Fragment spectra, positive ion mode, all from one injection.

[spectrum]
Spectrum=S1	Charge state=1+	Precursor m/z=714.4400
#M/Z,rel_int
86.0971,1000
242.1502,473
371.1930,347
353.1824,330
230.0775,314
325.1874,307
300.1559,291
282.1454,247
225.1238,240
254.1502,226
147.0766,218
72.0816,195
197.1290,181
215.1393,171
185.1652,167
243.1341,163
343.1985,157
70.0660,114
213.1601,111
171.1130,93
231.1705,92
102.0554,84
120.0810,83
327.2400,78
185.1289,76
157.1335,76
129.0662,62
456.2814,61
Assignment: Low-mass fragments fit 147.0766 C5H11N2O3+, 86.0971 C5H12N+, 72.0816 C4H10N+. Retention 9.9 min.

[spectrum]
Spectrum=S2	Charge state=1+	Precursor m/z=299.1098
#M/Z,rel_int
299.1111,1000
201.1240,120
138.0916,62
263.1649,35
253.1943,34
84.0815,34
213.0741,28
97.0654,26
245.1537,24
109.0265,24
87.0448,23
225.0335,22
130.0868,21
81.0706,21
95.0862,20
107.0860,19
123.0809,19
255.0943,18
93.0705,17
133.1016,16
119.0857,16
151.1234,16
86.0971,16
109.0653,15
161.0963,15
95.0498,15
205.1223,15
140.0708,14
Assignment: Low-mass fragments fit 87.0448 C4H7O2+, 84.0815 C5H10N+, 81.0706 C6H9+. Retention 10.3 min.

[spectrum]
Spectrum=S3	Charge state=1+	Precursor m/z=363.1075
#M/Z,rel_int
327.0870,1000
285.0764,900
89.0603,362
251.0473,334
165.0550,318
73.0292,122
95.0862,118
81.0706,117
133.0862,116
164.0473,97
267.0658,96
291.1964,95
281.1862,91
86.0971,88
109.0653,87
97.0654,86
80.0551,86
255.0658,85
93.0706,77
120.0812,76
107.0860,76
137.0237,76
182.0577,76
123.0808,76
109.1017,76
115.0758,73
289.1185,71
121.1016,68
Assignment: Fragment formulas: 327.0870 C18H15O6+, 285.0764 C16H13O5+, 89.0603 C4H9O2+. Likely formula C18H18O8 ([M+H]+, ion C18H19O8+). Confidence 0.79. Retention 10.3 min.

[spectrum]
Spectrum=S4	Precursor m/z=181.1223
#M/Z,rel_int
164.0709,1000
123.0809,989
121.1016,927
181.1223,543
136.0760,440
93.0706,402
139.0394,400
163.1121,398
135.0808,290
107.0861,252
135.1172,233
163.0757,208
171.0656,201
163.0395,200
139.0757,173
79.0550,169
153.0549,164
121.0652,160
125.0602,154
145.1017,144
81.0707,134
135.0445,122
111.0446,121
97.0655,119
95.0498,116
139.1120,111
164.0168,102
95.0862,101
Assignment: The ion is C11H17O2+. Confidence 1.00. Retention 10.4 min.
Candidates for C11H16O2 [M+H]+, with the chance of each: Dihydroactinidiolide, CC1(C)CCCC2(C)OC(=O)C=C12: 26%; 4,4,7a-trimethyl-3a,7-dihydro-3H-1-benzofuran-2-one, CC1(C)C=CCC2(C)OC(=O)CC12: 4%; 7E,10-undecadien-4-olide, C=CCC=CCCC1CCC(=O)O1: 4%; none of these: 66%

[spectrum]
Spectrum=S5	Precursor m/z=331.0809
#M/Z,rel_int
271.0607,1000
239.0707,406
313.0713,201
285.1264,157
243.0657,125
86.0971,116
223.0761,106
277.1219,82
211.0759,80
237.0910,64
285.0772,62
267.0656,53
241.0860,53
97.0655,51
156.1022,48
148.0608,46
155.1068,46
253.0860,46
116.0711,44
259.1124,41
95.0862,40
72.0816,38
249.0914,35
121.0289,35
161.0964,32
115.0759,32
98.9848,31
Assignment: Formula candidates: C12H16ClN4O5+ 0.15. Neutral losses: H2O to 313.0713, C2H4O2 to 271.0607. Low-mass fragments fit 97.0655 C6H9O+, 86.0971 C5H12N+. Retention 10.6 min.

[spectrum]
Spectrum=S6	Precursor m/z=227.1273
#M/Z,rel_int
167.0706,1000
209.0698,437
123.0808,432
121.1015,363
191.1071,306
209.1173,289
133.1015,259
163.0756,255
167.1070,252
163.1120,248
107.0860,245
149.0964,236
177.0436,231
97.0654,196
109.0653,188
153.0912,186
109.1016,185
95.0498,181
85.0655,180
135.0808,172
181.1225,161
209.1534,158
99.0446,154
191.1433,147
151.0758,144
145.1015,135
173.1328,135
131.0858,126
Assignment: Likely formula C12H18O4 ([M+H]+, ion C12H19O4+). Confidence 0.85. Retention 10.8 min.

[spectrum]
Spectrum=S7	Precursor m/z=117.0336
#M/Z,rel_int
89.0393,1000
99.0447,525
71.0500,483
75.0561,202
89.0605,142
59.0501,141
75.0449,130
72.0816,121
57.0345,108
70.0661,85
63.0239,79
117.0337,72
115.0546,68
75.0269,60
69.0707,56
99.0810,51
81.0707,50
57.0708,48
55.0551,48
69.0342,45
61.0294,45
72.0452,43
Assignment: Best ion formula, uncertain: C8H5O+. Much of the strong signal is not assigned to this ion. Retention 10.8 min.

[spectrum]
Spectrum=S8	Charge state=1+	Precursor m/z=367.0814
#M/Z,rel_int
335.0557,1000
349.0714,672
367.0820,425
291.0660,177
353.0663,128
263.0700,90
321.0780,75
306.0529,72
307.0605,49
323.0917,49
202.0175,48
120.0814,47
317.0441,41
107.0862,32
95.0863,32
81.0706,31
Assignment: Likely formula C20H14O7 ([M+H]+, ion C20H15O7+). Confidence 0.86. Retention 11.0 min.

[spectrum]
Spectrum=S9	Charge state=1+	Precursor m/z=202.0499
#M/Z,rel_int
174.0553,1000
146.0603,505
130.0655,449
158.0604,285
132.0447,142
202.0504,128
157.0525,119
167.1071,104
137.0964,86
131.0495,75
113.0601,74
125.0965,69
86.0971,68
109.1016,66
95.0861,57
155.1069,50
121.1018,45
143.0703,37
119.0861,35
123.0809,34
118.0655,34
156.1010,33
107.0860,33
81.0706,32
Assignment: Likely formula C11H7NO3 ([M+H]+, ion C11H8NO3+). Confidence 0.82. Retention 11.2 min.

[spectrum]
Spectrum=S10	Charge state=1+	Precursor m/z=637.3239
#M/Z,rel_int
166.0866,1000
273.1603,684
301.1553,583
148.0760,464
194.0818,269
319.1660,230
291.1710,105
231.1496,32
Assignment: Best ion formula, uncertain: C34H45N4O8+. Confidence 0.51. Retention 11.2 min.

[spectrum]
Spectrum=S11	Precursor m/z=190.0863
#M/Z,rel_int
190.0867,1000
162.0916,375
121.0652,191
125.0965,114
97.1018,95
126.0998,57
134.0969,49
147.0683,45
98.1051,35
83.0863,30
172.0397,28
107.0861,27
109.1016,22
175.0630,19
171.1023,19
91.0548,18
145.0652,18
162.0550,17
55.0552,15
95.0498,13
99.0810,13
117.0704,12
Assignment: Likely formula C11H11NO2 ([M+H]+, ion C11H12NO2+). A better scan would help confirm this. Confidence 0.71. Retention 11.2 min.

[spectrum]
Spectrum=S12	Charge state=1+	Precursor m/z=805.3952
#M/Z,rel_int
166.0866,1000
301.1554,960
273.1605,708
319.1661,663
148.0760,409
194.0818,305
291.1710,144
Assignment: Best ion formula, uncertain: C45H53N6O8+. Class: Peptidomimetics. Confidence 0.62. Retention 11.4 min.
Candidates for C45H52N6O8 [M+H]+, with the chance of each: CCC(C)C1NC(=O)COC(=O)C(Cc2ccccc2)NC(=O)C(Cc2c[nH]c3ccccc23)NC(=O)C(Cc2c[nH]c3ccccc23)NC(=O)C(CC(C)C)OC1=O (in silico): 19%; none of these: 81%

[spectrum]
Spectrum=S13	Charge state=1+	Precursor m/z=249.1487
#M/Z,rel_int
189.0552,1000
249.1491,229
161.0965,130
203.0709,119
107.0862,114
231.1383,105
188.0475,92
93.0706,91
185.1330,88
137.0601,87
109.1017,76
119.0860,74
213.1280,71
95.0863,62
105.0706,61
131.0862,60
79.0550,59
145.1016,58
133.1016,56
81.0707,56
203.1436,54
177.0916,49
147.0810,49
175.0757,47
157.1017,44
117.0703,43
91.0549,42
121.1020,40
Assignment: Likely formula C15H20O3 ([M+H]+, ion C15H21O3+). Much of the strong signal is not assigned to this ion. Retention 11.4 min.

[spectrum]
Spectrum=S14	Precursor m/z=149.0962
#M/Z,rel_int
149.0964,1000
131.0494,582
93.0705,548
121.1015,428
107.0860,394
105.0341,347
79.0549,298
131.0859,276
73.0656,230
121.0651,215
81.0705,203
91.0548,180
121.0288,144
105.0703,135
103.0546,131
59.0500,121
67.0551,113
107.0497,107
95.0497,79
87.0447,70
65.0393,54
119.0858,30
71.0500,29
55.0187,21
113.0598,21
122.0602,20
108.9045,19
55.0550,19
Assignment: The ion is C10H13O+. Confidence 1.00. Retention 11.8 min.

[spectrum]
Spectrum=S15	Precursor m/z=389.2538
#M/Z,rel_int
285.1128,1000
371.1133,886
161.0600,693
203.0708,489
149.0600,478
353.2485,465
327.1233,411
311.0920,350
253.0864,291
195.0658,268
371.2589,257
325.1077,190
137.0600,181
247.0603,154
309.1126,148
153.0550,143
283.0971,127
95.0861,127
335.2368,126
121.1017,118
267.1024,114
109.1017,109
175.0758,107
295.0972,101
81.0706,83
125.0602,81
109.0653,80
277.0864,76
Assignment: Low-mass fragments fit 121.1017 C9H13+, 109.1017 C8H13+, 95.0861 C7H11+. Retention 11.8 min.

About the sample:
Sample origin: Mus musculus
MS platform: Q-Exactive
Preparation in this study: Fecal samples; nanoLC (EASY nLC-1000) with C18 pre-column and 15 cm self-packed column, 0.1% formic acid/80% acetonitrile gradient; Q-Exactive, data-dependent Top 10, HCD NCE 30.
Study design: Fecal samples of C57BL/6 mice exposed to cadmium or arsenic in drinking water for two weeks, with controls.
Material: feces
Time: 2 weeks exposure
Medium: drinking water
Strain: C57BL/6
Method: nanoLC Q-Exactive positive DDA
Data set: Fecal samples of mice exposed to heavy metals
